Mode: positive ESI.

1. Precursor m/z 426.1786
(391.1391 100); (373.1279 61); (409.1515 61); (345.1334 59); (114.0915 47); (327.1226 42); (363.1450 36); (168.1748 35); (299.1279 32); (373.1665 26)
Losses from the precursor: NH3 to 409.1515. Low-mass fragments fit 168.1748 C11H22N+, 114.0915 C6H12NO+. RT 3.2 min.

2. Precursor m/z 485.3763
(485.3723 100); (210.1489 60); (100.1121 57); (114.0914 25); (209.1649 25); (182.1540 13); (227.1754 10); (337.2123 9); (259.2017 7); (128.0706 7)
Tentative formulas, best first: C27H53N2O3S+ (77% of fragment height). Low-mass fragments fit 128.0706 C6H10NO2+, 114.0914 C6H12NO+, 100.1121 C6H14N+. RT 3.2 min.

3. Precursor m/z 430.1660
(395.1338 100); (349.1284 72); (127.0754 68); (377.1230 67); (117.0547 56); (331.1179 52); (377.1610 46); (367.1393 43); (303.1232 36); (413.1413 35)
Low-mass fragments fit 127.0754 C7H11O2+, 117.0547 C5H9O3+. RT 3.3 min.

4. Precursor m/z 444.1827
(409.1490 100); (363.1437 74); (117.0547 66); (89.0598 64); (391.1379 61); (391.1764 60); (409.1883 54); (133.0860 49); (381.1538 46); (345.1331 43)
Low-mass fragments fit 133.0860 C6H13O3+, 117.0547 C5H9O3+, 89.0598 C4H9O2+. Possible markers: 133.0860 (polyethylene glycol unit), 89.0598 (polyethylene glycol unit). RT 3.9 min.

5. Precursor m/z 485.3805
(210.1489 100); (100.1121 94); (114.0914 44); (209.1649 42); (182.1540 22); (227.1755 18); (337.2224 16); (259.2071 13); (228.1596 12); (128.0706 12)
Low-mass fragments fit 128.0706 C6H10NO2+, 114.0914 C6H12NO+, 100.1121 C6H14N+. RT 3.2 min.

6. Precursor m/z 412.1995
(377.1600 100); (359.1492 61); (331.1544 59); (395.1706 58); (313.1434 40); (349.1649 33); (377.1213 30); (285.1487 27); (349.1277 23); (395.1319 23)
Unassigned. RT 3.8 min.

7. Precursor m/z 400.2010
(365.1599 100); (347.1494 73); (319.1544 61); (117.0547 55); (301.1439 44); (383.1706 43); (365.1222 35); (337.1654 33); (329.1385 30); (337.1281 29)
Low-mass fragments fit 117.0547 C5H9O3+. RT 3.8 min.

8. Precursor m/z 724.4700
(89.0598 100) <C4H9O2+>; (133.0860 78) <C6H13O3+>; (177.1122 20) <C8H17O4+>; (99.0805 18) <C6H11O+>; (87.0442 17) <C4H7O2+>; (143.1068 9) <C8H15O2+>; (81.0701 8) <C6H9+>; (187.1330 6) <C10H19O3+>; (131.0704 6) <C6H11O3+>; (707.4423 6) <C32H67O16+ (NH3 lost)>
Tentative composition C32H70NO16+. (p = 0.59). RT 3.9 min.
Structure candidates for C32H66O16 [M+NH4]+, most likely first: OCCOCCOCCOCCOCCOCCOCCOCCCCOCCOCCOCCOCCOCCOCCOCCO (in silico) (0.11); CCOCCOCCOCCOCCOCCOCCOCCOCCOCCOCCOCCOCCOCCOCCOCCO (0.04); other (0.85)

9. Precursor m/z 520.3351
(87.0442 100) <C4H7O2+>; (89.0599 31) <C4H9O2+>; (133.0860 22) <C6H13O3+>; (113.0598 22) <C6H9O2+>; (131.0704 14) <C6H11O3+>; (95.0493 9) <C6H7O+>; (175.0968 6) <C8H15O4+>; (177.1127 5) <C8H17O4+>; (157.0864 5) <C8H13O3+>; (97.0648 4) <C6H9O+>
[M+NH4]+ of C22H46O12; best candidate, uncertain: undecaethylene glycol, OCCOCCOCCOCCOCCOCCOCCOCCOCCOCCOCCO. Likely class: Organooxygen compounds. (p = 0.69). RT 3.5 min.
Structure candidates for C22H46O12 [M+NH4]+, most likely first: undecaethylene glycol, OCCOCCOCCOCCOCCOCCOCCOCCOCCOCCOCCO (0.69); other (0.31)

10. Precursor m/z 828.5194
(89.0598 100) <C4H9O2+ (*CCOCCO)>; (133.0860 63) <C6H13O3+ (*CCOCCOCCO)>; (87.0442 25) <C4H7O2+>; (177.1122 15) <C8H17O4+ (*CCOCCOCCOCCO)>; (131.0703 7) <C6H11O3+>
Likely OCCOCCOCCOCCOCCOCCOCCOCCOCCOCCOCCOCCOCCOCCOCCOCCOCCOCCO (C36H74O19, [M+NH4]+). Likely class: Organooxygen compounds. (p = 0.70). RT 3.6 min.
Structure candidates for C36H74O19 [M+NH4]+, most likely first: OCCOCCOCCOCCOCCOCCOCCOCCOCCOCCOCCOCCOCCOCCOCCOCCOCCOCCO (0.70); other (0.30)

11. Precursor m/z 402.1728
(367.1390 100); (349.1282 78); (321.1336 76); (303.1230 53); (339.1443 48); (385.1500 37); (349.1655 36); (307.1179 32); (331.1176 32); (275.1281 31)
Probably not a sample metabolite as such: calcium adduct ion, CaC13H34N2O7S+. (p = 0.70). RT 3.5 min.

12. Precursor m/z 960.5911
(89.0598 100) <C4H9O2+ (*CCOCCO)>; (133.0860 62) <C6H13O3+ (*CCOCCOCCO)>; (87.0442 30) <C4H7O2+>; (177.1122 14) <C8H17O4+ (*CCOCCOCCOCCO)>; (131.0703 7) <C6H11O3+>; (175.0967 4) <C8H15O4+>
Likely OCCOCCOCCOCCOCCOCCOCCOCCOCCOCCOCCOCCOCCOCCOCCOCCOCCOCCOCCOCCOCCO (C42H86O22, [M+NH4]+). Likely class: Organooxygen compounds. (p = 0.77). RT 3.7 min.
Structure candidates for C42H86O22 [M+NH4]+, most likely first: OCCOCCOCCOCCOCCOCCOCCOCCOCCOCCOCCOCCOCCOCCOCCOCCOCCOCCOCCOCCOCCO (0.77); other (0.23)

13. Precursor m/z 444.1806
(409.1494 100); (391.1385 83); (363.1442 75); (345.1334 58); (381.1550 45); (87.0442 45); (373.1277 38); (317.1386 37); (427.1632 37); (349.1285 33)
Low-mass fragments fit 87.0442 C4H7O2+. RT 3.5 min.

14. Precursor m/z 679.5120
(679.5118 100) <precursor>; (114.0914 52) <C6H12NO+>; (209.1649 37) <C12H21N2O+>; (661.5015 32) <C36H65N6O5+ (H2O lost)>; (322.2491 26) <C18H32N3O2+>; (228.1596 19) <C12H22NO3+>; (96.0808 13) <C6H10N+>; (435.3332 13) <C24H43N4O3+>; (226.1915 12) <C12H24N3O+>; (548.4174 11) <C30H54N5O4+ (C6H13NO2 lost)>
Tentative composition C36H67N6O6+. Likely class: Lactams. A better scan would help confirm this. (p = 0.87). RT 3.6 min.

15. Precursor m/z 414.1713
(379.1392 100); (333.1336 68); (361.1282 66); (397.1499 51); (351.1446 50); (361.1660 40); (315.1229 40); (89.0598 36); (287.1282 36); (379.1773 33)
Likely metal adduct ion. (p = 0.71). RT 3.5 min.

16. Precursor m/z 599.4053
(210.1491 100) <C12H20NO2+>; (599.4032 54) <precursor>; (581.3918 29) <C30H53N4O7+ (H2O lost)>; (337.2126 26) <C18H29N2O4+>; (228.1598 23) <C12H22NO3+>; (182.1542 21) <C11H20NO+>; (100.1121 16) <C6H14N+>; (114.0915 15) <C6H12NO+>; (355.2233 15) <C18H31N2O5+>; (209.1651 15) <C12H21N2O+>
Tentatively O=C(O)CCCCCNC(=O)CCCCCNC(=O)CCCCCNC(=O)CCCCCNC(=O)CCCCC(=O)O or a related isomer (C30H54N4O8, [M+H]+). Likely class: Fatty Acyls. (p = 0.52). RT 3.7 min.
Structure candidates for C30H54N4O8 [M+H]+, most likely first: O=C(O)CCCCCNC(=O)CCCCCNC(=O)CCCCCNC(=O)CCCCCNC(=O)CCCCC(=O)O (0.13); other (0.87)

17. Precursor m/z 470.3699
(453.3438 100) <C24H45N4O4+ (NH3 lost)>; (435.3333 26) <C24H43N4O3+ (H2O + NH3 lost)>; (209.1650 23) <C12H21N2O+>; (210.1490 20) <C12H20NO2+>; (100.1121 17) <C6H14N+>; (226.1916 8) <C12H24N3O+>; (336.2284 7); (182.1540 5) <C11H20NO+>; (326.2804 4) <C18H36N3O2+ (C6H12N2O2 lost)>
[M+NH4]+ of C24H44N4O4; best candidate, uncertain: O=C1CCCCC(=O)NCCCCCCNC(=O)CCCCC(=O)NCCCCCCN1. Likely class: Lactams. (p = 0.68). RT 3.4 min.
Structure candidates for C24H44N4O4 [M+NH4]+, most likely first: O=C1CCCCC(=O)NCCCCCCNC(=O)CCCCC(=O)NCCCCCCN1 (0.68); other (0.32)

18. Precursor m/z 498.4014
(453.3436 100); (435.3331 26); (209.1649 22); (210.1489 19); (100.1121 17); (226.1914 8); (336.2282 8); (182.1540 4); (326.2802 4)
Losses from the precursor: C2H7N to 453.3436. Low-mass fragments fit 100.1121 C6H14N+. RT 3.3 min.

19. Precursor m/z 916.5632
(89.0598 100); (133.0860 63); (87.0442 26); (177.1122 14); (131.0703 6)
Low-mass fragments fit 133.0860 C6H13O3+, 131.0703 C6H11O3+, 89.0598 C4H9O2+, 87.0442 C4H7O2+. Possible markers: 133.0860 (polyethylene glycol unit), 89.0598 (polyethylene glycol unit). RT 3.7 min.

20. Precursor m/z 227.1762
(100.1121 100) <C6H14N+ (C6H9NO2 lost)>; (227.1756 45) <precursor>; (209.1652 29) <C12H21N2O+ (H2O lost)>; (83.0857 4) <C6H11+ (C6H12N2O2 lost)>
[M+H]+ of C12H22N2O2; best candidate, uncertain: 1,8-diazacyclotetradecane-2,7-dione, O=C1CCCCC(=O)NCCCCCCN1. (p = 0.63). RT 3.6 min.
Structure candidates for C12H22N2O2 [M+H]+, most likely first: 1,8-diazacyclotetradecane-2,7-dione, O=C1CCCCC(=O)NCCCCCCN1 (0.63); other (0.37)

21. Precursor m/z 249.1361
(232.1101 100) <C11H19ClNO2+ (NH3 lost)>; (204.1151 72) <C10H19ClNO+ (CH3NO lost)>; (111.0441 15) <C6H7O2+ (C5H15ClN2 lost)>; (122.0731 10) <C5H13ClN+ (C6H9NO2 lost)>; (128.0706 8) <C6H10NO2+ (C5H12ClN lost)>; (115.0754 6) <C6H11O2+ (C5H11ClN2 lost)>; (100.0757 6) <C5H10NO+ (C6H12ClNO lost)>; (249.1366 5) <precursor>; (143.0703 5)
C11H22ClN2O2+; most likely C11H21ClN2O2 as [M+H]+. No structure assigned. (p = 0.88). RT 3.6 min.
Structure candidates for C11H21ClN2O2 [M+H]+, most likely first: NC(=O)CCCCC(=O)NCCCCCCl (in silico) (0.21); other (0.79)

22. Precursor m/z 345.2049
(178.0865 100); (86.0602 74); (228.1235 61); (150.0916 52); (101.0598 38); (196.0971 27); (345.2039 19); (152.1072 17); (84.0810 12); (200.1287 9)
Low-mass fragments fit 152.1072 C9H14NO+, 150.0916 C9H12NO+, 101.0598 C5H9O2+, 86.0602 C4H8NO+, 84.0810 C5H10N+. RT 3.3 min.

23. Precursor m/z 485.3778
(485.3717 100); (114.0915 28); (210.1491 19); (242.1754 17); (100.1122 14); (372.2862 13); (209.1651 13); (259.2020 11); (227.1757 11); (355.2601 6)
Tentative formulas, best first: C27H53N2O3S+ (86% of fragment height). If right, neutral C27H52N2O3S, [M+H]+. Under C27H53N2O3S+: assigned ions: 259.2020 C13H27N2O3+, 242.1754 C13H24NO3+, 227.1757 C12H23N2O2+, 210.1491 C12H20NO2+, 209.1651 C12H21N2O+, 114.0915 C6H12NO+, 100.1122 C6H14N+. RT 3.3 min.

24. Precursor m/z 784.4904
(89.0598 100) <C4H9O2+ (*CCOCCO)>; (133.0860 62) <C6H13O3+ (*CCOCCOCCO)>; (87.0442 21) <C4H7O2+>; (177.1123 16) <C8H17O4+ (*CCOCCOCCOCCO)>; (131.0704 6) <C6H11O3+>
Likely HO-PEG17-OH, OCCOCCOCCOCCOCCOCCOCCOCCOCCOCCOCCOCCOCCOCCOCCOCCOCCO (C34H70O18, [M+NH4]+). Likely class: Organooxygen compounds. (p = 0.87). RT 3.5 min.
Structure candidates for C34H70O18 [M+NH4]+, most likely first: HO-PEG17-OH, OCCOCCOCCOCCOCCOCCOCCOCCOCCOCCOCCOCCOCCOCCOCCOCCOCCO (0.87); other (0.13)

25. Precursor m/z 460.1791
(425.1420 100); (407.1333 99) <C20H23O9+ (2 H2O + NH3 lost)>; (379.1392 88) <C19H23O8+ (CH7NO3 lost)>; (361.1283 64) <C19H21O7+ (CH9NO4 lost)>; (389.1223 52) <C20H21O8+ (H9NO3 lost)>; (407.1726 46); (397.1520 46); (365.1232 44) <C18H21O8+ (C2H9NO3 lost)>; (333.1336 41) <C18H21O6+ (C2H9NO5 lost)>; (347.1126 41) <C18H19O7+ (C2H11NO4 lost)>
C20H30NO11+; most likely C20H26O11 as [M+NH4]+. No structure assigned. (p = 0.95). RT 3.3 min.

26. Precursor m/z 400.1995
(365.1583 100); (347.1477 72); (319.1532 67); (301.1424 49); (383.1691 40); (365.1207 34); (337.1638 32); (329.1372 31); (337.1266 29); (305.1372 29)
No annotation. RT 3.9 min.

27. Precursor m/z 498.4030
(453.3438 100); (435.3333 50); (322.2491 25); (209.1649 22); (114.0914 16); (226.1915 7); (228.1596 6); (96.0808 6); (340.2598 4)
Losses from the precursor: C2H7N to 453.3438. Low-mass fragments fit 114.0914 C6H12NO+, 96.0808 C6H10N+. RT 3.2 min.

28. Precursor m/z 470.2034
(453.3439 100); (435.1631 88); (417.1545 59) <C22H25O8+ (2 H2O + NH3 lost)>; (389.1600 57) <C21H25O7+ (CH7NO3 lost)>; (371.1490 49) <C21H23O6+ (CH9NO4 lost)>; (417.1949 31); (453.1764 30) <C22H29O10+ (NH3 lost)>; (343.1544 29) <C20H23O5+ (C2H9NO5 lost)>; (210.1490 29) <C12H20NO2+>; (435.3318 28)
The ion is C22H32NO10+. (p = 0.99). RT 3.8 min.

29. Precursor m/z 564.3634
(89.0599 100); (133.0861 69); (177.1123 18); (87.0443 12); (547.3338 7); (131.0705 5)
Low-mass fragments fit 133.0861 C6H13O3+, 89.0599 C4H9O2+, 87.0443 C4H7O2+. Possible markers: 133.0861 (polyethylene glycol unit), 89.0599 (polyethylene glycol unit). RT 3.3 min.

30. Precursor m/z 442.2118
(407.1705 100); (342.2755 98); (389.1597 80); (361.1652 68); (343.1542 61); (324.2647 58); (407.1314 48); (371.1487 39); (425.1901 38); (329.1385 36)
Likely metal adduct ion. (p = 0.60). RT 3.8 min.

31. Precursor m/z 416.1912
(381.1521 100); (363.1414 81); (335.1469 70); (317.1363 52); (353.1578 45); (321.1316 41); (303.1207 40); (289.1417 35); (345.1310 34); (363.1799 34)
The ion is C19H30NO9+. A better scan would help confirm this. RT 3.8 min.

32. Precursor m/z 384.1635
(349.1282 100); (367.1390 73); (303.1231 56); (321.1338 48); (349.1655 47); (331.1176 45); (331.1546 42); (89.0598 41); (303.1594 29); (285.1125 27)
Probably not a sample metabolite as such: calcium adduct ion, CaC13H32N2O6S+. (p = 0.72). RT 3.5 min.

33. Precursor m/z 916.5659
(89.0598 100) <C4H9O2+ (*CCOCCO)>; (133.0860 60) <C6H13O3+ (*CCOCCOCCO)>; (87.0442 27) <C4H7O2+>; (177.1123 14) <C8H17O4+ (*CCOCCOCCOCCO)>; (131.0704 6) <C6H11O3+>
Likely OCCOCCOCCOCCOCCOCCOCCOCCOCCOCCOCCOCCOCCOCCOCCOCCOCCOCCOCCOCCO (C40H82O21, [M+NH4]+). (p = 0.77). RT 3.7 min.
Structure candidates for C40H82O21 [M+NH4]+, most likely first: OCCOCCOCCOCCOCCOCCOCCOCCOCCOCCOCCOCCOCCOCCOCCOCCOCCOCCOCCOCCO (0.77); other (0.23)

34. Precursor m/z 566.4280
(566.4282 100) <precursor>; (548.4175 43) <C30H54N5O4+ (H2O lost)>; (114.0915 43) <C6H12NO+>; (209.1650 36) <C12H21N2O+>; (322.2492 26) <C18H32N3O2+>; (435.3333 20) <C24H43N4O3+ (C6H13NO2 lost)>; (228.1597 16) <C12H22NO3+>; (226.1916 12) <C12H24N3O+>; (96.0808 11) <C6H10N+>; (339.2759 7) <C18H35N4O2+>
[M+H]+ of C30H55N5O5; best candidate, uncertain: O=C1CCCCCNC(=O)CCCCCNC(=O)CCCCCNC(=O)CCCCCNC(=O)CCCCCN1. (p = 0.58). RT 3.4 min.
Structure candidates for C30H55N5O5 [M+H]+, most likely first: O=C1CCCCCNC(=O)CCCCCNC(=O)CCCCCNC(=O)CCCCCNC(=O)CCCCCN1 (0.58); other (0.42)

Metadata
Source given for the study: environmental samples
Acquired on: Q Exactive
Study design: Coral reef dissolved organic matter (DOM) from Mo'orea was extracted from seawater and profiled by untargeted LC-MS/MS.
Method: Q Exactive LC-MS/MS, PPL extract
Material: seawater DOM (PPL extract)
Setting: coral reef, Mo'orea
Project: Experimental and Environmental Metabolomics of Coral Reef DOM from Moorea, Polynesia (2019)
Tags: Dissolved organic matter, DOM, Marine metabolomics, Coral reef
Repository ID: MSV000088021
